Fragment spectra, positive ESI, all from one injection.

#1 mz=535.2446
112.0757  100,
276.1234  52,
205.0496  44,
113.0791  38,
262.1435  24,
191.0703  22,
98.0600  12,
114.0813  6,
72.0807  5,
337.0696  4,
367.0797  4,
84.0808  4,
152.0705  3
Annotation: Low-mass fragments fit 112.0757 C6H10NO+, 98.0600 C5H8NO+, 72.0807 C4H10N+. RT = 563 s

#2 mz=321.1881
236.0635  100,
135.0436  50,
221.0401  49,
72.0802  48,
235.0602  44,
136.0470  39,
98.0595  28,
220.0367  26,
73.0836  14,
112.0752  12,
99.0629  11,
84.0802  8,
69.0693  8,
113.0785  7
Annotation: Low-mass fragments fit 112.0752 C6H10NO+, 98.0595 C5H8NO+, 84.0802 C5H10N+, 72.0802 C4H10N+, 69.0693 C5H9+. RT = 515 s

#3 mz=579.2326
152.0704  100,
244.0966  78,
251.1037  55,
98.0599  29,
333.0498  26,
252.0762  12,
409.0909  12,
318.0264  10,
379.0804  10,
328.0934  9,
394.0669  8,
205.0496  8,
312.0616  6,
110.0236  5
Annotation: Low-mass fragments fit 152.0704 C8H10NO2+, 110.0236 C5H4NO2+, 98.0599 C5H8NO+. RT = 543 s

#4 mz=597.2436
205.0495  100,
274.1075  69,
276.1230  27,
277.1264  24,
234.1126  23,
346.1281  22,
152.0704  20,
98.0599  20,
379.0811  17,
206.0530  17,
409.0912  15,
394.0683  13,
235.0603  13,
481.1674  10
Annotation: Low-mass fragments fit 152.0704 C8H10NO2+, 98.0599 C5H8NO+. RT = 562 s

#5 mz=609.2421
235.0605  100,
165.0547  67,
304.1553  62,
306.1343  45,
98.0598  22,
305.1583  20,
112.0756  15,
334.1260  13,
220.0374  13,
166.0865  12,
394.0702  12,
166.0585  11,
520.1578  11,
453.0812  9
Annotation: Low-mass fragments fit 166.0865 C9H12NO2+, 112.0756 C6H10NO+, 98.0598 C5H8NO+. RT = 524 s

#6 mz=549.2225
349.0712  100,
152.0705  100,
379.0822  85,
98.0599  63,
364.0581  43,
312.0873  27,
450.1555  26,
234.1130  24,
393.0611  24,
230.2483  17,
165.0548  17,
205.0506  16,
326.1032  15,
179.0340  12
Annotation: Low-mass fragments fit 152.0705 C8H10NO2+, 98.0599 C5H8NO+. RT = 541 s

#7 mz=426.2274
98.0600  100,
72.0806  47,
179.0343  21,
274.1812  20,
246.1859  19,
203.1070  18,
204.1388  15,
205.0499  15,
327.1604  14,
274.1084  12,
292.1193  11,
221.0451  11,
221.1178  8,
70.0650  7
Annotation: Ion formula probably C25H32NO5+. RT = 557 s.
Annotated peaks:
  70.0650 = C4H8N+
  72.0806 = C4H10N+
  98.0600 = C5H8NO+
  179.0343 = C9H7O4+
  203.1070 = C13H15O2+
  204.1388 = C13H18NO+
  205.0499 = C11H9O4+
  327.1604 = C23H21NO+•

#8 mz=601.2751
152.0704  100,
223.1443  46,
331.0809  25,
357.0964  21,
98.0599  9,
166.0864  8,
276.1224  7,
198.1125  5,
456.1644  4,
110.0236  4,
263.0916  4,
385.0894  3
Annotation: Low-mass fragments fit 166.0864 C9H12NO2+, 152.0704 C8H10NO2+, 98.0599 C5H8NO+. RT = 528 s

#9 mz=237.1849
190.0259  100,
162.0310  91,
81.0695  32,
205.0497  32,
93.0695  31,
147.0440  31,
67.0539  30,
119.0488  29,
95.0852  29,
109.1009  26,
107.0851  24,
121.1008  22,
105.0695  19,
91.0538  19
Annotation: The ion is C15H25O2+. RT = 545 s.
Annotated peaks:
  67.0539 = C5H7+ (C10H18O2 lost)
  81.0695 = C6H9+ (C9H16O2 lost)
  91.0538 = C7H7+ (C8H18O2 lost)
  93.0695 = C7H9+ (C8H16O2 lost)
  95.0852 = C7H11+ (C8H14O2 lost)
  105.0695 = C8H9+ (C7H16O2 lost)
  107.0851 = C8H11+ (C7H14O2 lost)
  109.1009 = C8H13+ (C7H12O2 lost)
  119.0488 = C8H7O+ (C7H18O lost)
  121.1008 = C9H13+ (C6H12O2 lost)

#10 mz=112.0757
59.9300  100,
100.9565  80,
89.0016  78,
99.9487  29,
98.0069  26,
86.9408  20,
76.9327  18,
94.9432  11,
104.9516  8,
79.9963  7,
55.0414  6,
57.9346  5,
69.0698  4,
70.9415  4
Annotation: The ion is C6H10NO+. Much of the strong signal is not assigned to this ion. RT = 533 s

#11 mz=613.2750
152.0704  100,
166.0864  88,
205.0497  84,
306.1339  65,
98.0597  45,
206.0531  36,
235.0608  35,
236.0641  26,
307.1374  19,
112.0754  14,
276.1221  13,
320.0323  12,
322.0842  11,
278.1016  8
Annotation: Low-mass fragments fit 166.0864 C9H12NO2+, 152.0704 C8H10NO2+, 112.0754 C6H10NO+, 98.0597 C5H8NO+. RT = 520 s

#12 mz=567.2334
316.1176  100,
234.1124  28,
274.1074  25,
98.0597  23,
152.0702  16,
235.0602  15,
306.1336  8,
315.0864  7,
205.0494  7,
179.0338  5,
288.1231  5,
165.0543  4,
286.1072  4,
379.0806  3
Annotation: Candidate ion formulas, none certain: C30H35N2O9+, score 0.24. Low-mass fragments fit 152.0702 C8H10NO2+, 98.0597 C5H8NO+. RT = 546 s

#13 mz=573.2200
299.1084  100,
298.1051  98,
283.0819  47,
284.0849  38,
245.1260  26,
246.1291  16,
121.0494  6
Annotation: [2M+Na]+ of C15H17NO4; a weak lead is COc1cc2c(cc1C=CC(=O)N1CCCC1)OCO2 or something close to it. This ion alone may not settle the call. RT = 536 s.
Annotated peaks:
  121.0494 = C4H9O4+
  245.1260 = C12H18N2NaO2+
  283.0819 = C14H14NNaO4+•
  298.1051 = C15H17NNaO4+
  299.1084 = C12H20NaO7+

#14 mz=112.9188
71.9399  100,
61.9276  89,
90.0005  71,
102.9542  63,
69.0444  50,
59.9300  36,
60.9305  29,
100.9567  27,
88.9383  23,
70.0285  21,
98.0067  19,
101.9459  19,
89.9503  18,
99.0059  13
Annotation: Reads as inorganic or metal-containing ion. RT = 532 s

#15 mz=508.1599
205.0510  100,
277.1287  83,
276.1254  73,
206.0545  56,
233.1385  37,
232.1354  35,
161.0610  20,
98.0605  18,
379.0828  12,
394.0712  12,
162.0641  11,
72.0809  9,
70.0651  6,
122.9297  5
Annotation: Low-mass fragments fit 72.0809 C4H10N+, 70.0651 C4H8N+. RT = 557 s

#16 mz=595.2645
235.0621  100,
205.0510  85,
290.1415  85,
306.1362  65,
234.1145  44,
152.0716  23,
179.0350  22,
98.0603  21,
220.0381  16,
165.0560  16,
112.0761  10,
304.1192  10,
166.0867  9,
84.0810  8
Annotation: Low-mass fragments fit 112.0761 C6H10NO+, 98.0603 C5H8NO+, 84.0810 C5H10N+. RT = 535 s

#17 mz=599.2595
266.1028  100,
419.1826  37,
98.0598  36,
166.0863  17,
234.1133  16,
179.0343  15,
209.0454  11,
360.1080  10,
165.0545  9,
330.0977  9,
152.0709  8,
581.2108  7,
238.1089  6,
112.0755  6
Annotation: Low-mass fragments fit 166.0863 C9H12NO2+, 112.0755 C6H10NO+, 98.0598 C5H8NO+. RT = 547 s

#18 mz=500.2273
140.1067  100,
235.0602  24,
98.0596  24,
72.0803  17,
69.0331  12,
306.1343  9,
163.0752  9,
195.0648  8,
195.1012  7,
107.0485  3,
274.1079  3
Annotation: Candidate ion formulas, none certain: C27H34NO8+, score 0.82. Assuming C27H34NO8+: fragment formulas: 235.0602 C12H11O5+, 195.1012 C11H15O3+, 195.0648 C10H11O4+, 163.0752 C10H11O2+, 69.0331 C4H5O+. RT = 519 s

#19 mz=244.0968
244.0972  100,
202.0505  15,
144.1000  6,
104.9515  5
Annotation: The ion is C14H14NO3+. This scan alone may not settle the call. RT = 545 s

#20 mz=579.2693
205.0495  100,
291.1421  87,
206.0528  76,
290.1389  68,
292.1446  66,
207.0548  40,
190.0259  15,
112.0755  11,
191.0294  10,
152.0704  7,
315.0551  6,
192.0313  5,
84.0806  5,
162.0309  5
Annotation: The ion is C32H39N2O8+. This scan alone may not settle the call. RT = 512 s.
Annotated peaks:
  84.0806 = C5H10N+
  112.0755 = C6H10NO+
  152.0704 = C8H10NO2+
  190.0259 = C10H6O4+•
  191.0294 = C5H7N2O6+
  205.0495 = C11H9O4+
  207.0548 = C13H7N2O+
  290.1389 = C16H20NO4+
  291.1421 = C13H23O7+
  292.1446 = C20H20O2+•

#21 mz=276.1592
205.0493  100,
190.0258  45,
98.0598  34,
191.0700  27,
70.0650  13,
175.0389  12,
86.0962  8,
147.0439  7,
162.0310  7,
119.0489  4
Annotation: C16H22NO3+; most likely C16H21NO3 as [M+H]+. No structure assigned. Much of the strong signal is not assigned to this ion. RT = 548 s

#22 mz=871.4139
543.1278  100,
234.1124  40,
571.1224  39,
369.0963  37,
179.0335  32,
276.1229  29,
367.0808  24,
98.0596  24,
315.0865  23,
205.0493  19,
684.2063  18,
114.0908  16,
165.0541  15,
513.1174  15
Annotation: Low-mass fragments fit 114.0908 C6H12NO+, 98.0596 C5H8NO+. RT = 554 s

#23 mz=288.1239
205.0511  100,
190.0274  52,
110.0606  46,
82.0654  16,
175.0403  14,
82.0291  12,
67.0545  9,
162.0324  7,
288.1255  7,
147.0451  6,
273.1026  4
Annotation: Ion formula probably C16H18NO4+. This ion alone may not settle the call. RT = 542 s.
Annotated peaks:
  67.0545 = C5H7+
  82.0291 = C4H4NO+
  82.0654 = C5H8N+
  110.0606 = C6H8NO+ (C10H10O3 lost)
  288.1255 = C16H18NO4+ precursor

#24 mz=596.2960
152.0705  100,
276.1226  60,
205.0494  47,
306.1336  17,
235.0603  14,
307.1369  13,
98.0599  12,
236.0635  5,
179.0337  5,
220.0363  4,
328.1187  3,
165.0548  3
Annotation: Tentatively COc1cc2c(cc1C=CC(=O)N1CCCCC1)OCO2 (C16H19NO4, [2M+NH4]+). This ion alone may not settle the call. RT = 521 s.
Annotated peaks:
  98.0599 = C5H8NO+
  152.0705 = C8H10NO2+
  179.0337 = C9H7O4+
  205.0494 = C11H9O4+
  235.0603 = C12H11O5+
  276.1226 = C15H18NO4+
  306.1336 = C16H20NO5+

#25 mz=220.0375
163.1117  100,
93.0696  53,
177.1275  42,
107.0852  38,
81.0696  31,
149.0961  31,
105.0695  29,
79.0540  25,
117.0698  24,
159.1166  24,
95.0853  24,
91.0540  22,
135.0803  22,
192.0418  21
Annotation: Precursor loses CO to 192.0418. Low-mass fragments fit 81.0696 C6H9+, 79.0540 C6H7+. RT = 542 s

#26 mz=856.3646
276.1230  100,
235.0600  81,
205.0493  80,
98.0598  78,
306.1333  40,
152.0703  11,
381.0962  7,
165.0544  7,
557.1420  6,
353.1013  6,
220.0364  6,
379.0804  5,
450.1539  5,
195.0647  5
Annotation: Low-mass fragments fit 152.0703 C8H10NO2+, 98.0598 C5H8NO+. RT = 556 s

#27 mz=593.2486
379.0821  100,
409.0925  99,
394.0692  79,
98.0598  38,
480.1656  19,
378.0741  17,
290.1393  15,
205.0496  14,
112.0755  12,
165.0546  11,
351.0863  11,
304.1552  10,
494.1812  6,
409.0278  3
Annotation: Low-mass fragments fit 112.0755 C6H10NO+, 98.0598 C5H8NO+. RT = 525 s

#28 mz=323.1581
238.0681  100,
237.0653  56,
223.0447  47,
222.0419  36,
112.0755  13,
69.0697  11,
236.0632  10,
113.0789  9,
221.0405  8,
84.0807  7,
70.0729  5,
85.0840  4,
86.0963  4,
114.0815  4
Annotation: Low-mass fragments fit 112.0755 C6H10NO+, 84.0807 C5H10N+, 69.0697 C5H9+. RT = 542 s

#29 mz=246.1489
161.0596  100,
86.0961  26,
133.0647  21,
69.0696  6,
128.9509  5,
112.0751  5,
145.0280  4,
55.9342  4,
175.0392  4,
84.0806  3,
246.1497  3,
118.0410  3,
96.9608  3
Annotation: Tentatively 3-(4-methoxyphenyl)-1-piperidin-1-ylprop-2-en-1-one, COc1ccc(C=CC(=O)N2CCCCC2)cc1 (C15H19NO2, [M+H]+). Class: Cinnamic acids and derivatives. RT = 535 s.
Ranked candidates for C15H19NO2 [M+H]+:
  3-(4-methoxyphenyl)-1-piperidin-1-ylprop-2-en-1-one, COc1ccc(C=CC(=O)N2CCCCC2)cc1: 0.55
  something else: 0.45
Annotated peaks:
  69.0696 = C5H9+ (C10H11NO2 lost)
  86.0961 = C5H12N+ (C10H8O2 lost)
  112.0751 = C6H10NO+ (C9H10O lost)
  133.0647 = C9H9O+ (C6H11NO lost)
  161.0596 = C10H9O2+ (C5H11N lost)
  246.1497 = C15H20NO2+ precursor

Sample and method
Sample origin: Piper
Mass spectrometer: Orbitrap ID-X
Preparation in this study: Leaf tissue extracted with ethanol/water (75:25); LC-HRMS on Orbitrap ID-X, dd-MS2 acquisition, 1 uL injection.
Sample metadata: extract: ethanol/water 75:25; method: LC-HRMS Orbitrap ID-X, dd-MS2, 1 uL injection; material: leaf
Data set: Piper Plants LC-HRMS Screening
